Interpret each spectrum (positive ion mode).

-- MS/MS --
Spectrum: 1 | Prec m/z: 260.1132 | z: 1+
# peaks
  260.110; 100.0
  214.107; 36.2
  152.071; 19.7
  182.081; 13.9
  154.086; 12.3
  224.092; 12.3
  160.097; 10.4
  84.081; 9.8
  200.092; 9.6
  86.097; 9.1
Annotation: Losses from the precursor: 2 H2O to 224.092, CH2O2 to 214.107, C2H4O2 to 200.092, C6H8O6 to 84.081. By mass alone: 160.097 C7H14NO3+, 154.086 C8H12NO2+, 152.071 C8H10NO2+. Eluted at 1.4 min.

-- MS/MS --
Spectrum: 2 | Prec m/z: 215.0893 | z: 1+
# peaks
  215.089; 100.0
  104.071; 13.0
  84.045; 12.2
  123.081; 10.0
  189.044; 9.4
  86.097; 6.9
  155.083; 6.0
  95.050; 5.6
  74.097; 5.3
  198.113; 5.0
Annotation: By mass alone: 104.071 C4H10NO2+, 84.045 C4H6NO+. Commonly read as 84.045 (glutamate or glutamine fragment), though other structures fit. Eluted at 1.9 min.

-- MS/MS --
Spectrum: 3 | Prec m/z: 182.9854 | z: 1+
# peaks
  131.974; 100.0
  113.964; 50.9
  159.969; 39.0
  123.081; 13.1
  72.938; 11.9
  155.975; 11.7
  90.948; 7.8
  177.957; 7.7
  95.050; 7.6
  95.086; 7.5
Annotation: Probably not a sample metabolite as such: iron adduct ion, FeC5H7N2O2+. A better scan would help confirm this. (p = 0.89). Eluted at 1.3 min.

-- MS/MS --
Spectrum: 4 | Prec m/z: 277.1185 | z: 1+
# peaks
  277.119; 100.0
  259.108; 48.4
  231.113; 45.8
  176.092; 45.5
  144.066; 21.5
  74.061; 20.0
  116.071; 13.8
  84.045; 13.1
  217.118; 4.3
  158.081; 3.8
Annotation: Losses from the precursor: H2O to 259.108, CH2O2 to 231.113. C14H17N2O4+; most likely C14H16N2O4 as [M+H]+. No structure assigned. (p = 0.73). Eluted at 2.0 min.

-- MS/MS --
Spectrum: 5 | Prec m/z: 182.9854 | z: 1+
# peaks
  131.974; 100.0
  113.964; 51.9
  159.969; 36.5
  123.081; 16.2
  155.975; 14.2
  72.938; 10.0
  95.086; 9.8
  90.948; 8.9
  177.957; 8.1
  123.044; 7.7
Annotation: Probably not a sample metabolite as such: iron adduct ion, FeC5H7N2O2+. A better scan would help confirm this. (p = 0.89). Eluted at 1.5 min.

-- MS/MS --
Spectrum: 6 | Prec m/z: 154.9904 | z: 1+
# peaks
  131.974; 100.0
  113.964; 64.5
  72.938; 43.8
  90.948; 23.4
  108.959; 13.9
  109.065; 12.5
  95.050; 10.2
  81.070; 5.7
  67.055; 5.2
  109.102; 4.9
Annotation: Likely inorganic or metal-containing ion. (p = 0.80). Eluted at 2.0 min.

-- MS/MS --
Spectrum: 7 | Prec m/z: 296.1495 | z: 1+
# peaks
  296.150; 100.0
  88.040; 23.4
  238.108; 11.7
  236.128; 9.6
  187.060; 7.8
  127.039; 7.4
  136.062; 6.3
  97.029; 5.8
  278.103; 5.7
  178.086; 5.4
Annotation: Losses from the precursor: C2H4O2 to 236.128. C15H22NO5+; most likely C15H21NO5 as [M+H]+. No structure assigned. (p = 0.70). Eluted at 1.9 min.

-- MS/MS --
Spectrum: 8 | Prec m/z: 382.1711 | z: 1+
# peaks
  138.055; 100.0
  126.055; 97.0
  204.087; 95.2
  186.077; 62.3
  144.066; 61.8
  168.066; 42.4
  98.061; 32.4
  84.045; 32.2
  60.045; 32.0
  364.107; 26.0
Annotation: Tentatively alpha-Fucp-(1->3)-GlcpNAcOMe, COC1OC(CO)C(O)C(OC2OC(C)C(O)C(O)C2O)C1NC(C)=O or a related isomer (C15H27NO10, [M+H]+). Likely class: Organooxygen compounds. (p = 0.51). Eluted at 1.4 min.

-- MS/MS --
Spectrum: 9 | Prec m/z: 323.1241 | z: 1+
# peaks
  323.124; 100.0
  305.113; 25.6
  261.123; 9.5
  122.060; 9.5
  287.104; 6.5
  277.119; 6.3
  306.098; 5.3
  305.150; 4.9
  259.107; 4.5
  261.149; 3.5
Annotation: Losses from the precursor: NH3 to 306.098, 2 H2O to 287.104, CH2O2 to 277.119. Composition C15H19N2O6+; not identified further. Eluted at 1.9 min.

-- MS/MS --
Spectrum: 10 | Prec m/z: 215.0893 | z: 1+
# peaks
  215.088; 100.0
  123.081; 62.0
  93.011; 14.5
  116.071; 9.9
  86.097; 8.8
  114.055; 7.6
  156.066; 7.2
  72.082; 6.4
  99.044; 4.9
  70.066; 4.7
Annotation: By mass alone: 156.066 C7H10NO3+, 70.066 C4H8N+. Eluted at 1.5 min.

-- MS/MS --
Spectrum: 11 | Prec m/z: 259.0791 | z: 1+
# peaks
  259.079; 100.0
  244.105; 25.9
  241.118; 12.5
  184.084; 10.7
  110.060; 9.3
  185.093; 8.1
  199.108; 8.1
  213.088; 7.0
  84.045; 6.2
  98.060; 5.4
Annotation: By mass alone: 110.060 C6H8NO+, 98.060 C5H8NO+, 84.045 C4H6NO+. Commonly read as 84.045 (glutamate or glutamine fragment), though other structures fit. Eluted at 1.4 min.

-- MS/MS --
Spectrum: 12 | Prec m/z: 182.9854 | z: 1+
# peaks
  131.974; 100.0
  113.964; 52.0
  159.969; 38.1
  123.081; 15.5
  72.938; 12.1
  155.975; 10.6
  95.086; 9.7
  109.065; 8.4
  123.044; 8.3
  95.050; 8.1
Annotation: Probably not a sample metabolite as such: iron adduct ion, FeC5H7N2O2+. A better scan would help confirm this. (p = 0.89). Eluted at 1.9 min.

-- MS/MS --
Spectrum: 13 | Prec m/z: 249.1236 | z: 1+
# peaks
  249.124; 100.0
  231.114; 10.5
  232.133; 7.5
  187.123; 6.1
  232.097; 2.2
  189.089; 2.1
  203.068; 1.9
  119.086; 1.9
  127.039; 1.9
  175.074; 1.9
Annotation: Losses from the precursor: NH3 to 232.097, H2O to 231.114. Tentative composition C13H17N2O3+. (p = 0.56). Eluted at 1.9 min.

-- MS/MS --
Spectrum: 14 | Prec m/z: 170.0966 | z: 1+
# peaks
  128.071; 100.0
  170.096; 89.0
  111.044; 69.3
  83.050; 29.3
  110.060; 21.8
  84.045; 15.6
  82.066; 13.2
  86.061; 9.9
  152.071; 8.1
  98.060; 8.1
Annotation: Tentative composition C12H12N+. Some main peaks are unassigned, so the spectrum may be mixed. Eluted at 1.5 min.

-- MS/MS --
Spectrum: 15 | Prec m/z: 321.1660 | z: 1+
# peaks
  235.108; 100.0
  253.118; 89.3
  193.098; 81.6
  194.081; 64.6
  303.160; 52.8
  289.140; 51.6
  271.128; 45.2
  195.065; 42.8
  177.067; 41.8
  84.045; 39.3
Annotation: Losses from the precursor: CH4O to 289.140. C13H25N2O7+; most likely C13H24N2O7 as [M+H]+. No structure assigned. (p = 0.89). Eluted at 1.3 min.

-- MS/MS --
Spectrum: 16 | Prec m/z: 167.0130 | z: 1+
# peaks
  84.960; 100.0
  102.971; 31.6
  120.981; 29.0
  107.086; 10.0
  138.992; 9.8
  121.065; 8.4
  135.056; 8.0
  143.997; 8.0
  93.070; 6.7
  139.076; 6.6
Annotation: Likely inorganic or metal-containing ion. A better scan would help confirm this. (p = 0.78). Eluted at 2.1 min.

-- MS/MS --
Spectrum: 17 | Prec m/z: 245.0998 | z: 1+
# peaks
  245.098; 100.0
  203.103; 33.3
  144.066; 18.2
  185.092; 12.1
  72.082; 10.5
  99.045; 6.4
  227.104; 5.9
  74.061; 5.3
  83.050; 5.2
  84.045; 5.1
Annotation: By mass alone: 84.045 C4H6NO+, 83.050 C5H7O+, 74.061 C3H8NO+. Commonly read as 84.045 (glutamate or glutamine fragment), though other structures fit. Eluted at 1.5 min.

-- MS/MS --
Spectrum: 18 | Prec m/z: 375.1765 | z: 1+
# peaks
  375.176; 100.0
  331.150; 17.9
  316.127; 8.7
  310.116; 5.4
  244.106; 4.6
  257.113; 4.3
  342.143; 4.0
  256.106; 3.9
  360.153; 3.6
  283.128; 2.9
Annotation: C16H27N2O8+; most likely C16H26N2O8 as [M+H]+. No structure assigned. (p = 0.90). Eluted at 1.5 min.

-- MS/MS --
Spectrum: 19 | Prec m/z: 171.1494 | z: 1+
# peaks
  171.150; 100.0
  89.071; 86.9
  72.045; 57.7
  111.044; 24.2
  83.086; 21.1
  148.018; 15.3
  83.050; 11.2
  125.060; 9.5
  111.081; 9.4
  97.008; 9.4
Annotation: C9H19N2O+; most likely C9H18N2O as [M+H]+. No structure assigned. (p = 0.87). Eluted at 2.1 min.

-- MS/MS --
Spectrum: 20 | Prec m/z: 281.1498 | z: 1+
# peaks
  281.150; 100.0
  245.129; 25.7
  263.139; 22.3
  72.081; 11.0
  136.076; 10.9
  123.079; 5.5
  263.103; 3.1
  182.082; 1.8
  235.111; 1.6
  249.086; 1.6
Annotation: Losses from the precursor: H2O to 263.139, 2 H2O to 245.129. Tentatively Val-Tyr, CC(C)C(N)C(=O)NC(Cc1ccc(O)cc1)C(=O)O or a related isomer (C14H20N2O4, [M+H]+). (p = 0.50). Eluted at 2.0 min.

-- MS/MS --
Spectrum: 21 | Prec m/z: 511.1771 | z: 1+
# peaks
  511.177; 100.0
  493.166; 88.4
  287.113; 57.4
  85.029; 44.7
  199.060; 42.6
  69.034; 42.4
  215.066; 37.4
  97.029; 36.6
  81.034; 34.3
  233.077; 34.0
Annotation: By mass alone: 97.029 C5H5O2+, 85.029 C4H5O2+, 69.034 C4H5O+. Eluted at 1.6 min.

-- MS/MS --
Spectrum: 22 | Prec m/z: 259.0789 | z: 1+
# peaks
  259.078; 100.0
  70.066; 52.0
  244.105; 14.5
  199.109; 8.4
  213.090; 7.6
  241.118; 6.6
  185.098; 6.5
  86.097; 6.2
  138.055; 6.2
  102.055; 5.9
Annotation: By mass alone: 138.055 C7H8NO2+, 102.055 C4H8NO2+, 70.066 C4H8N+. Commonly read as 70.066 (proline immonium), though other structures fit. Eluted at 1.7 min.

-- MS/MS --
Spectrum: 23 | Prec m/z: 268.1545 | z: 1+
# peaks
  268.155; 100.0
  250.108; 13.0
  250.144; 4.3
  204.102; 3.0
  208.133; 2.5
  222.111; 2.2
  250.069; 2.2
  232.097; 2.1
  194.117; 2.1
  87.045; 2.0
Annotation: Losses from the precursor: H2O to 250.144, C2H4O2 to 208.133. Tentative composition C14H22NO4+. Eluted at 1.9 min.

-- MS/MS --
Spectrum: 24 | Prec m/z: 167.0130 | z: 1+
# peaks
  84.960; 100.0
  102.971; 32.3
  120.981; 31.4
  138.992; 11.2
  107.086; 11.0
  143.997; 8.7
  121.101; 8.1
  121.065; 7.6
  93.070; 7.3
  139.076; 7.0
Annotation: Likely inorganic or metal-containing ion. (p = 0.80). Eluted at 1.7 min.

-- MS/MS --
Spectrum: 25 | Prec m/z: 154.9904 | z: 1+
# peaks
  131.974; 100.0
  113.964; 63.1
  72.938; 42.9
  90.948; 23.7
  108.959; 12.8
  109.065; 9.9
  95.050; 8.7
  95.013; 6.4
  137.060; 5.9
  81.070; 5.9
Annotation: Likely inorganic or metal-containing ion. (p = 0.80). Eluted at 1.6 min.

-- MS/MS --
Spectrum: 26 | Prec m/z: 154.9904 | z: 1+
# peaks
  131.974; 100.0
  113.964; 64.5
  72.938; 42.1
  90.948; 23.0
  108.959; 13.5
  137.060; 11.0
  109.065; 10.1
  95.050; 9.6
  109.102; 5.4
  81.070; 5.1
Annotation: Likely inorganic or metal-containing ion. (p = 0.80). Eluted at 1.5 min.

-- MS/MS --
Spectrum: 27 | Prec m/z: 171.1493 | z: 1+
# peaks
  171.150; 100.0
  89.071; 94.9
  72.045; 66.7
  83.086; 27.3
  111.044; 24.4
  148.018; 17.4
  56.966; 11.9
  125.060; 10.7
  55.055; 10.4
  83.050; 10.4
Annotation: C9H19N2O+; most likely C9H18N2O as [M+H]+. No structure assigned. A better scan would help confirm this. (p = 0.84). Eluted at 1.9 min.

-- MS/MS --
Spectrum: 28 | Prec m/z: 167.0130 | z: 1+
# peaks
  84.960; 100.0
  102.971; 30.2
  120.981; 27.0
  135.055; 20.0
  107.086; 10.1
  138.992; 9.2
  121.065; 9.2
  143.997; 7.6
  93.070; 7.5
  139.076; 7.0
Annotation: Probably not a sample metabolite as such: calcium adduct ion, CaC5H7N2O2+. (p = 0.50). Eluted at 2.0 min.

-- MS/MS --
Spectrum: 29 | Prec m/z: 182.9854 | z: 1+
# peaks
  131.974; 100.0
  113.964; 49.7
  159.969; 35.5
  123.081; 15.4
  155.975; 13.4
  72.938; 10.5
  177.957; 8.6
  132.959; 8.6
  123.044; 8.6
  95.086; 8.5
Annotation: Probably not a sample metabolite as such: iron adduct ion, FeC5H7N2O2+. A better scan would help confirm this. (p = 0.89). Eluted at 1.6 min.

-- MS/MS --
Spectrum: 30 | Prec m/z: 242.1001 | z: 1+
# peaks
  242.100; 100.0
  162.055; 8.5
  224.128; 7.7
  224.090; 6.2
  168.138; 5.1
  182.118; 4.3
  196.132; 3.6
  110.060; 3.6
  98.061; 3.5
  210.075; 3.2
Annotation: Losses from the precursor: H2O to 224.090, CH4O to 210.075. Tentative composition C9H17NNaO5+. (p = 0.65). Eluted at 1.4 min.

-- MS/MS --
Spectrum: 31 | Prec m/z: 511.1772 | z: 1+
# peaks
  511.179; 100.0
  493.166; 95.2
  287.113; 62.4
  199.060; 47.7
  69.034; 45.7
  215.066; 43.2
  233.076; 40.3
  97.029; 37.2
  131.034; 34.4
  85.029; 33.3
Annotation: By mass alone: 131.034 C5H7O4+, 97.029 C5H5O2+, 69.034 C4H5O+. Eluted at 1.7 min.

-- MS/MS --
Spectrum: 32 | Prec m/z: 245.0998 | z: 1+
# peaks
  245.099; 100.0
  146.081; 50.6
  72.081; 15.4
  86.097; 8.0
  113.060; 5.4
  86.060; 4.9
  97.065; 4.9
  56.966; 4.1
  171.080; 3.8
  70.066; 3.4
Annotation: By mass alone: 86.097 C5H12N+, 86.060 C4H8NO+, 72.081 C4H10N+. Commonly read as 86.097 (leucine or isoleucine immonium), though other structures fit. Eluted at 2.0 min.

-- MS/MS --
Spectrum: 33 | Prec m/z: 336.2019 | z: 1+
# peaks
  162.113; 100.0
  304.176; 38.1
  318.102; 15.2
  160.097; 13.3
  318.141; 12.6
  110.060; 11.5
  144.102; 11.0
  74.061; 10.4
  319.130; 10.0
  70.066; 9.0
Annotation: Losses from the precursor: CH4O to 304.176. C15H30NO7+; most likely C15H29NO7 as [M+H]+. No structure assigned. (p = 0.72). Eluted at 1.9 min.

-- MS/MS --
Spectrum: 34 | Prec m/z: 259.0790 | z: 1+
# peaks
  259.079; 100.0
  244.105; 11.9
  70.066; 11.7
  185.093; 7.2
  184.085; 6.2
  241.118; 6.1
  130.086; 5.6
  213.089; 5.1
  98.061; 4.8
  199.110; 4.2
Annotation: By mass alone: 98.061 C5H8NO+. Eluted at 1.6 min.

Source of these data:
Source given for the study: environmental samples
Study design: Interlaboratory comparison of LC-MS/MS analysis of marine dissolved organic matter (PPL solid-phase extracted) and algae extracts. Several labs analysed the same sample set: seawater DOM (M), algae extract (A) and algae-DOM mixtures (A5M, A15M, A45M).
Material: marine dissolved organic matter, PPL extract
Extract: PPL solid-phase extraction
Method: laboratory 7
Project: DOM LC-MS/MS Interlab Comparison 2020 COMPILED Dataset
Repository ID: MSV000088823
